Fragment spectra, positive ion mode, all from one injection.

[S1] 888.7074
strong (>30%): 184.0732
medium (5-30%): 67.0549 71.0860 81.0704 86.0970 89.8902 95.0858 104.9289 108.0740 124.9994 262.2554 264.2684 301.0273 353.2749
By mass alone: 95.0858 C7H11+, 86.0970 C5H12N+, 81.0704 C6H9+, 71.0860 C5H11+, 67.0549 C5H7+.

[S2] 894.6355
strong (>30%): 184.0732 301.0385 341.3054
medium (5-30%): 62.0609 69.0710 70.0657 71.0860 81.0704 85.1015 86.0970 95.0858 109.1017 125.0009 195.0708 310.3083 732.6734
By mass alone: 109.1017 C8H13+, 95.0858 C7H11+, 86.0970 C5H12N+, 85.1015 C6H13+, 81.0704 C6H9+, 71.0860 C5H11+, 70.0657 C4H8N+, 62.0609 C2H8NO+.

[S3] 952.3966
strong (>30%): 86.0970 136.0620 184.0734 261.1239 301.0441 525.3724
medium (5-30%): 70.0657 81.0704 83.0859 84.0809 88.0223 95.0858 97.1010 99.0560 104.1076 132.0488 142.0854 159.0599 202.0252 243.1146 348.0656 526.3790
By mass alone: 136.0620 C5H6N5+, 104.1076 C5H14NO+, 99.0560 C4H7N2O+, 97.1010 C7H13+, 95.0858 C7H11+, 86.0970 C5H12N+, 84.0809 C5H10N+, 83.0859 C6H11+, 81.0704 C6H9+, 70.0657 C4H8N+.

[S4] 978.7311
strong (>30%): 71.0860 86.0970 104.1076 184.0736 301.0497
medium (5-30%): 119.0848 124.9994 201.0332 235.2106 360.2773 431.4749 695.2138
By mass alone: 104.1076 C5H14NO+, 86.0970 C5H12N+, 71.0860 C5H11+.

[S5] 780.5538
strong (>30%): 184.0733
medium (5-30%): 60.0815 [C3H10N+] 86.0971 [C5H12N+] 124.9995 146.9812 [C2H5NaO4P+]
Tentative composition C42H80NNaO8P+. Likely class: Glycerophospholipids. Another ion of the same compound would help confirm this. Confidence 0.90.

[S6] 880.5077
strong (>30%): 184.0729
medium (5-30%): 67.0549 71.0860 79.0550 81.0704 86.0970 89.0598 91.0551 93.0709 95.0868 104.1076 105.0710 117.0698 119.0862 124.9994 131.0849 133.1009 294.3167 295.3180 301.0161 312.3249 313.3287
By mass alone: 133.1009 C10H13+, 131.0849 C10H11+, 119.0862 C9H11+, 117.0698 C9H9+, 104.1076 C5H14NO+, 91.0551 C7H7+, 89.0598 C4H9O2+, 86.0970 C5H12N+, 81.0704 C6H9+, 79.0550 C6H7+, 71.0860 C5H11+, 67.0549 C5H7+.

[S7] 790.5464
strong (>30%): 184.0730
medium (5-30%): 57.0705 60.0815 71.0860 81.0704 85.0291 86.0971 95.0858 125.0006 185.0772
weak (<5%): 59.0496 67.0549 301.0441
By mass alone: 95.0858 C7H11+, 86.0971 C5H12N+, 85.0291 C4H5O2+, 81.0704 C6H9+, 71.0860 C5H11+, 60.0815 C3H10N+, 57.0705 C4H9+.

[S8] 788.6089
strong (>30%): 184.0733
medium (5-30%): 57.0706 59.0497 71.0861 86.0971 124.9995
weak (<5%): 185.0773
By mass alone: 86.0971 C5H12N+, 71.0861 C5H11+, 59.0497 C3H7O+, 57.0706 C4H9+.

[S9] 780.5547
strong (>30%): 184.0731
medium (5-30%): 60.0815 [C3H10N+] 86.0971 [C5H12N+] 124.9993 146.9811 [C2H5NaO4P+]
Tentative composition C42H80NNaO8P+. Likely class: Glycerophospholipids. Another ion of the same compound would help confirm this. Confidence 0.89.

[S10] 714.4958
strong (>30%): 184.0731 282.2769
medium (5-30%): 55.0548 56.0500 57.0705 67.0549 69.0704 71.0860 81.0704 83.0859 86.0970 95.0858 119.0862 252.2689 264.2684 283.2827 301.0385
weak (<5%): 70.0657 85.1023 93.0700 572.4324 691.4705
By mass alone: 119.0862 C9H11+, 95.0858 C7H11+, 86.0970 C5H12N+, 83.0859 C6H11+, 81.0704 C6H9+, 71.0860 C5H11+, 69.0704 C5H9+, 67.0549 C5H7+, 57.0705 C4H9+, 56.0500 C3H6N+, 55.0548 C4H7+.

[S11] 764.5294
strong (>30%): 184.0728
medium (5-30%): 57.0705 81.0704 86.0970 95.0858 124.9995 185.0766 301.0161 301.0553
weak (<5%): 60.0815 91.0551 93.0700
By mass alone: 95.0858 C7H11+, 86.0970 C5H12N+, 81.0704 C6H9+, 57.0705 C4H9+.

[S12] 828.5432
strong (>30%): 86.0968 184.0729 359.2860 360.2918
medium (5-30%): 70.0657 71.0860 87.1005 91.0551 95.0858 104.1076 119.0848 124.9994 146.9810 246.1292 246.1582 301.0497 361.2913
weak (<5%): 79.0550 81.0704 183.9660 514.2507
By mass alone: 104.1076 C5H14NO+, 95.0858 C7H11+, 91.0551 C7H7+, 86.0968 C5H12N+, 71.0860 C5H11+, 70.0657 C4H8N+.

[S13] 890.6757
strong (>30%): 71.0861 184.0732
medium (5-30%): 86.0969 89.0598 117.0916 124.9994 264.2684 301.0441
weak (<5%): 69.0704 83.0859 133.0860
By mass alone: 117.0916 C6H13O2+, 89.0598 C4H9O2+, 86.0969 C5H12N+, 71.0861 C5H11+.

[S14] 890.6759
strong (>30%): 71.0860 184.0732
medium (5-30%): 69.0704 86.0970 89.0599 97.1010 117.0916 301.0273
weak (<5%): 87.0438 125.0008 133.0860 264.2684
By mass alone: 117.0916 C6H13O2+, 97.1010 C7H13+, 89.0599 C4H9O2+, 86.0970 C5H12N+, 71.0860 C5H11+, 69.0704 C5H9+.

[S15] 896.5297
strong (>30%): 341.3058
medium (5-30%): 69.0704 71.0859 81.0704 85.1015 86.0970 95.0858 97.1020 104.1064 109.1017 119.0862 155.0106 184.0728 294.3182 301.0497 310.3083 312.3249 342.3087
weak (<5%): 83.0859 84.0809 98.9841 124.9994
By mass alone: 119.0862 C9H11+, 109.1017 C8H13+, 104.1064 C5H14NO+, 97.1020 C7H13+, 95.0858 C7H11+, 86.0970 C5H12N+, 85.1015 C6H13+, 81.0704 C6H9+, 71.0859 C5H11+, 69.0704 C5H9+.

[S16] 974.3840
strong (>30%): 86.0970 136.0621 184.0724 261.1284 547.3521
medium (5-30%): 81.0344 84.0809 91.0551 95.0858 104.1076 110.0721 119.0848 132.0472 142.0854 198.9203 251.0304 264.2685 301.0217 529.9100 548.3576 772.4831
By mass alone: 104.1076 C5H14NO+, 95.0858 C7H11+, 91.0551 C7H7+, 86.0970 C5H12N+, 84.0809 C5H10N+.

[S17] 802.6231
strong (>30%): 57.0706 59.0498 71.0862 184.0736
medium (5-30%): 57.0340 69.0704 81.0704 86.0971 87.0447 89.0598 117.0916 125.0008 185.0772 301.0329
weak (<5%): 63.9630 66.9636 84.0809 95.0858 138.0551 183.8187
By mass alone: 117.0916 C6H13O2+, 89.0598 C4H9O2+, 87.0447 C4H7O2+, 86.0971 C5H12N+, 81.0704 C6H9+, 71.0862 C5H11+, 69.0704 C5H9+, 59.0498 C3H7O+, 57.0706 C4H9+, 57.0340 C3H5O+.

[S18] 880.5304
strong (>30%): 184.0733 294.3130 312.3252 [C20H42NO+]
medium (5-30%): 67.0549 [C5H7+] 69.0704 [C5H9+] 79.0542 [C6H7+] 81.0704 [C6H9+] 84.0809 [C5H10N+] 86.0973 [C5H12N+] 91.0550 [C7H7+] 93.0700 [C7H9+] 95.0858 [C7H11+] 98.9841 104.1079 [C5H14NO+] 105.0698 [C8H9+] 119.0865 [C9H11+] 155.0101 295.3178 301.0441 [C10H15NaO7P+] 392.2890 448.3211 466.3301
Tentative composition C45H80NNaO12P+. Another ion of the same compound would help confirm this. Confidence 0.88.

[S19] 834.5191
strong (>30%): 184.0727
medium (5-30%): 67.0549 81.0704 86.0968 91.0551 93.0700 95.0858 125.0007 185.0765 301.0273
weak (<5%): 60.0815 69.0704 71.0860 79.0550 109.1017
By mass alone: 95.0858 C7H11+, 93.0700 C7H9+, 91.0551 C7H7+, 86.0968 C5H12N+, 81.0704 C6H9+, 67.0549 C5H7+.

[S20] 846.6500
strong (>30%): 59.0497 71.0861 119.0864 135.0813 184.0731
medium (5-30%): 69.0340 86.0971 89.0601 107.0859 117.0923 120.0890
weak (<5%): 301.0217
By mass alone: 135.0813 C9H11O+, 119.0864 C9H11+, 107.0859 C8H11+, 89.0601 C4H9O2+, 86.0971 C5H12N+, 71.0861 C5H11+, 69.0340 C4H5O+, 59.0497 C3H7O+.

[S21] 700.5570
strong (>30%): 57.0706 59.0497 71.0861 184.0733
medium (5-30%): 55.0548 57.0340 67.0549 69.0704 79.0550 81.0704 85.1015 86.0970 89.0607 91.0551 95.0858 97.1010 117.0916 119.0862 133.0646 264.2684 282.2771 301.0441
By mass alone: 119.0862 C9H11+, 117.0916 C6H13O2+, 97.1010 C7H13+, 95.0858 C7H11+, 91.0551 C7H7+, 86.0970 C5H12N+, 85.1015 C6H13+, 81.0704 C6H9+, 79.0550 C6H7+, 71.0861 C5H11+, 69.0704 C5H9+, 67.0549 C5H7+, 59.0497 C3H7O+, 57.0706 C4H9+, 57.0340 C3H5O+, 55.0548 C4H7+.

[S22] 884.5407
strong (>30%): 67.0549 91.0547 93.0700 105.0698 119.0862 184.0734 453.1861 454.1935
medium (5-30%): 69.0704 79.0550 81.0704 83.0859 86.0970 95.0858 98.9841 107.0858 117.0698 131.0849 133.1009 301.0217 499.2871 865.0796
By mass alone: 133.1009 C10H13+, 131.0849 C10H11+, 119.0862 C9H11+, 117.0698 C9H9+, 107.0858 C8H11+, 105.0698 C8H9+, 95.0858 C7H11+, 93.0700 C7H9+, 91.0547 C7H7+, 86.0970 C5H12N+, 83.0859 C6H11+, 81.0704 C6H9+, 79.0550 C6H7+, 69.0704 C5H9+, 67.0549 C5H7+.

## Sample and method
Study organism: Rattus norvegicus
MS platform: Thermo Q Exactive HF-X Orbitrap
Method: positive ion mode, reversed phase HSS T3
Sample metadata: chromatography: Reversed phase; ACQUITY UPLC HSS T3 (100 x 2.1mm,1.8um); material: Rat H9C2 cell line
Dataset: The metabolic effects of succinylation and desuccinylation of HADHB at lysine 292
